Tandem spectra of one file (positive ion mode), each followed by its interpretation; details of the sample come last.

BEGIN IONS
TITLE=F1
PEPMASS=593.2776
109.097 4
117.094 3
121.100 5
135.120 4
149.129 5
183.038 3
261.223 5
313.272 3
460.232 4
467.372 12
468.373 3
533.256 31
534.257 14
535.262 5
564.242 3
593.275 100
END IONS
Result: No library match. Formula: undetermined. Losses from the precursor: C2H4O2 to 533.256. Low-mass fragments fit 149.129 C6H17N2O2+. tR 9.0 min.

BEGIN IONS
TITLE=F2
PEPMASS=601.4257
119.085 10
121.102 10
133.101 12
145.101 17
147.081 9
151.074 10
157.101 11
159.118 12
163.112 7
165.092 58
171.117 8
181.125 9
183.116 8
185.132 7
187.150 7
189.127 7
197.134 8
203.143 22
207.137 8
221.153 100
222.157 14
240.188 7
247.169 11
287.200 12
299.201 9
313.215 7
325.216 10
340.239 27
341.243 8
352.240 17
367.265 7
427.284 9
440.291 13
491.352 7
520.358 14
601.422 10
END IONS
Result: Ion formula probably C40H57O4+. (p = 0.79). tR 9.1 min.

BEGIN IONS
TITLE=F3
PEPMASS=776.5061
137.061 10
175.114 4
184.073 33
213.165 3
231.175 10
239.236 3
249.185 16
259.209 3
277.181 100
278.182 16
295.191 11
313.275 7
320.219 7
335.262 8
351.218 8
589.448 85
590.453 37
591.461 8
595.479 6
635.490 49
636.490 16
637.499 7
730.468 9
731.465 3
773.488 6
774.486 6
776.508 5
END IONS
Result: Ion formula probably C40H75NO11P+. (p = 0.57). tR 9.2 min.

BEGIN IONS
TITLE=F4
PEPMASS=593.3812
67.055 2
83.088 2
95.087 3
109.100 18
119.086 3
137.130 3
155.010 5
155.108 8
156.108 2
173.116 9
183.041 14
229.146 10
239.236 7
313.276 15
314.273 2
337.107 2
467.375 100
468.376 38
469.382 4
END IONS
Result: Likely formula C30H57O9P ([M+H]+, ion C30H58O9P+). Another ion of the same compound would help confirm this. (p = 0.75). tR 9.3 min.

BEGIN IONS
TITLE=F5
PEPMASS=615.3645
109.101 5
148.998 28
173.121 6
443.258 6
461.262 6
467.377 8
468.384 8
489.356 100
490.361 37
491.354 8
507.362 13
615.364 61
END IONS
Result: Peaks explained: 489.356 C28H50NaO5+, 443.258 C23H40O6P+, 148.998 C2H7NaO4P+, 109.101 C8H13+. Likely formula C30H57O9P ([M+Na]+, ion C30H57NaO9P+). (p = 0.80). tR 9.3 min.
Possible structures for C30H57O9P [M+Na]+ (probability): CCCCCCCCCCCCCCCC(=O)OCC(COP(=O)(O)OCC)OC(=O)CCCCCCCC=O (in silico) 0.20; something else 0.80

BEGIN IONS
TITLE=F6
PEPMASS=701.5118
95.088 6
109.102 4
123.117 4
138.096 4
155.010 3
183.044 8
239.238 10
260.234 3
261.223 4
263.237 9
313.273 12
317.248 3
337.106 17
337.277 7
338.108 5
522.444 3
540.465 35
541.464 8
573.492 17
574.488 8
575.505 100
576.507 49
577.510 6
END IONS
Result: Tentatively 1-palmitoyl-2-linoleoyl-glycero-3-phosphoethanol, CCCCCC=CCC=CCCCCCCCC(=O)OC(COC(=O)CCCCCCCCCCCCCCC)COP(=O)(O)OCC or a related isomer (C39H73O8P, [M+H]+). (p = 0.54). tR 9.3 min.
Possible structures for C39H73O8P [M+H]+ (probability): 1-palmitoyl-2-linoleoyl-glycero-3-phosphoethanol, CCCCCC=CCC=CCCCCCCCC(=O)OC(COC(=O)CCCCCCCCCCCCCCC)COP(=O)(O)OCC 0.54; CCCCCC=CCC=CCCCCCCCC(=O)OCC(COP(=O)(O)OCC)OC(=O)CCCCCCCCCCCCCCC 0.13; CCCCCC=CCC=CCCCCCCCC(=O)OC(COC(=O)C(C)CCCCCCCCCCCCC)COP(=O)(O)OCC 0.03; something else 0.30

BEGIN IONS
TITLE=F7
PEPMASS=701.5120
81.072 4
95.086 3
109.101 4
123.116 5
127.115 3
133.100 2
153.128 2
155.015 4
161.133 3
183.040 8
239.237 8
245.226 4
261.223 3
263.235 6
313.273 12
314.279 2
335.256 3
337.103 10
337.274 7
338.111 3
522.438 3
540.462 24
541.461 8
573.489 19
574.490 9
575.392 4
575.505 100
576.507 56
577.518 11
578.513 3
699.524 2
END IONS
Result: Main product ions: 575.505 C37H67O4+, 573.489 C37H65O4+, 313.273 C19H37O3+. Tentatively 1-palmitoyl-2-linoleoyl-glycero-3-phosphoethanol, CCCCCC=CCC=CCCCCCCCC(=O)OC(COC(=O)CCCCCCCCCCCCCCC)COP(=O)(O)OCC or a related isomer (C39H73O8P, [M+H]+). Likely class: Glycerophospholipids. (p = 0.54). tR 9.3 min.
Possible structures for C39H73O8P [M+H]+ (probability): 1-palmitoyl-2-linoleoyl-glycero-3-phosphoethanol, CCCCCC=CCC=CCCCCCCCC(=O)OC(COC(=O)CCCCCCCCCCCCCCC)COP(=O)(O)OCC 0.54; CCCCCC=CCC=CCCCCCCCC(=O)OCC(COP(=O)(O)OCC)OC(=O)CCCCCCCCCCCCCCC 0.13; CCCCCC=CCC=CCCCCCCCC(=O)OC(COC(=O)C(C)CCCCCCCCCCCCC)COP(=O)(O)OCC 0.03; something else 0.30

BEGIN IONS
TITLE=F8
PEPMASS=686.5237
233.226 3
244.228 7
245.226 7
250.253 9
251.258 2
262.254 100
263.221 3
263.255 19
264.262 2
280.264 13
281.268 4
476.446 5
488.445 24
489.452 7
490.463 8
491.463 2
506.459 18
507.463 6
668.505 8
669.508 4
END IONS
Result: Tentatively the lipid HexCer 32:2;O3 (C38H71NO9, [M+H]+). (p = 0.62). tR 9.4 min.

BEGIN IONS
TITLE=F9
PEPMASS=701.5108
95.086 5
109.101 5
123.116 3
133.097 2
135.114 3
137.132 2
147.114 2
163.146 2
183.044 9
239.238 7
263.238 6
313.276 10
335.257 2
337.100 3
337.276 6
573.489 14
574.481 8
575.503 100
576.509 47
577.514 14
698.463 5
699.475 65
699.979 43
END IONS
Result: Tentatively 1-palmitoyl-2-linoleoyl-glycero-3-phosphoethanol, CCCCCC=CCC=CCCCCCCCC(=O)OC(COC(=O)CCCCCCCCCCCCCCC)COP(=O)(O)OCC or a related isomer (C39H73O8P, [M+H]+). tR 9.6 min.

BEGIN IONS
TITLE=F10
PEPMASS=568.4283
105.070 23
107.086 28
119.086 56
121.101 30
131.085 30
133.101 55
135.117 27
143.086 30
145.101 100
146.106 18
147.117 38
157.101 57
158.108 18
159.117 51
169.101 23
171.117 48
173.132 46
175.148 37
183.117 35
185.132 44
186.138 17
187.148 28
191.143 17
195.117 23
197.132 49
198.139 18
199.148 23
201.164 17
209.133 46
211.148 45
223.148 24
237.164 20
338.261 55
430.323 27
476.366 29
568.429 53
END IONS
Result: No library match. Formula candidates: C36H59NO2P+ (100% of fragment height). Low-mass fragments fit 159.117 C12H15+, 157.101 C12H13+, 145.101 C11H13+, 133.101 C10H13+, 119.086 C9H11+. tR 9.7 min.

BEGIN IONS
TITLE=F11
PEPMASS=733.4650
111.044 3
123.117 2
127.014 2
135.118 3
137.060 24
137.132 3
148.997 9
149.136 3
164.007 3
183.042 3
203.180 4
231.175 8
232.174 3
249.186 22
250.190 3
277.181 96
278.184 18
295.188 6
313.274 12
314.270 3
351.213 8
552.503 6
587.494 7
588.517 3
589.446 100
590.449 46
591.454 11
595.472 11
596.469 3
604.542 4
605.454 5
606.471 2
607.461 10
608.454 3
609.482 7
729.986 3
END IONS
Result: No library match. Formula candidates: C40H65N2O10+ (87% of fragment height). tR 9.9 min.

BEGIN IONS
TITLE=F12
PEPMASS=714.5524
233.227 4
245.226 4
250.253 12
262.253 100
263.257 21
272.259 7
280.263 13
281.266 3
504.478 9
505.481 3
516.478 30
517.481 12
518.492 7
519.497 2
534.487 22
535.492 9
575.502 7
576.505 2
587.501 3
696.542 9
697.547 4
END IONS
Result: Fragment formulas: 534.487 C34H64NO3+, 516.478 C34H62NO2+, 262.253 C18H32N+. Tentatively the lipid HexCer 34:2;O3 (C40H75NO9, [M+H]+). (p = 0.53). tR 9.9 min.

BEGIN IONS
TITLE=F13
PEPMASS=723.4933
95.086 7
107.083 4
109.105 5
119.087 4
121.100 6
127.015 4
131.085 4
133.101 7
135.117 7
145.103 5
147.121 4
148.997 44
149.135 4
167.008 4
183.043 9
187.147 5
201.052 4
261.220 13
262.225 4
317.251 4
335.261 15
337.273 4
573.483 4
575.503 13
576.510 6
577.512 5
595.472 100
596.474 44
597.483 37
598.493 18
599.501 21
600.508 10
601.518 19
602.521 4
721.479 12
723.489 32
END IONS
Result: Tentatively CCCCCC=CCC=CCCCCCCCC(=O)OCC(COP(=O)(O)OCC)OC(=O)CCCCCCCCCCCCCCC or a related isomer (C39H73O8P, [M+Na]+). Another ion of the same compound would help confirm this. (p = 0.52). tR 9.9 min.

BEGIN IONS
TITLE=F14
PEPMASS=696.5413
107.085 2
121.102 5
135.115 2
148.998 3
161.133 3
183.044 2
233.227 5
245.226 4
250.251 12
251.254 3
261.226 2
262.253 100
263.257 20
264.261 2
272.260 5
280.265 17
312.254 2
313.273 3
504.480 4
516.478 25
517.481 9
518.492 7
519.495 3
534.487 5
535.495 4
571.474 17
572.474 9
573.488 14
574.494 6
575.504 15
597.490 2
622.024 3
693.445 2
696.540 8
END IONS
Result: Tentatively the lipid HexCer 34:3;O2 (C40H73NO8, [M+H]+). (p = 0.61). tR 10.0 min.

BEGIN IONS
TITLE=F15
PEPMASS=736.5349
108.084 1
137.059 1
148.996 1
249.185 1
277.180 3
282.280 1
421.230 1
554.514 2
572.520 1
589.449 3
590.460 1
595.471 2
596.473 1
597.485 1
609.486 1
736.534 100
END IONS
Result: Tentatively the lipid HexCer 34:2;O3 (C40H75NO9, [M+Na]+). Another ion of the same compound would help confirm this. (p = 0.64). tR 10.0 min.

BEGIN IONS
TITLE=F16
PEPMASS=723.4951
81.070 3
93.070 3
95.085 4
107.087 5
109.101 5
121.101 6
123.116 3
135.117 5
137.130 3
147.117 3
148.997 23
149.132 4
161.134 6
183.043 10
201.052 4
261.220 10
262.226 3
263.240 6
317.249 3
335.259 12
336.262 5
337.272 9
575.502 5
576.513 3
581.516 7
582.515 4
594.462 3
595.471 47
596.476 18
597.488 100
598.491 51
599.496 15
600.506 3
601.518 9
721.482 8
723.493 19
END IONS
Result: Likely formula C41H71O8P ([M+H]+, ion C41H72O8P+). tR 10.0 min.

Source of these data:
Source given for the study: food metagenome
Instrument: maXis
Preparation in this study: Food samples extracted following Global FoodOmics protocol; analysed by untargeted LC-MS/MS on a maXis qTOF instrument; injection volume and dilution vary.
Run details: material: nasturtium; method: dilution 1x
Data set: GFOP - subsets - Qemistree
Tags: food, global foodomics
Repository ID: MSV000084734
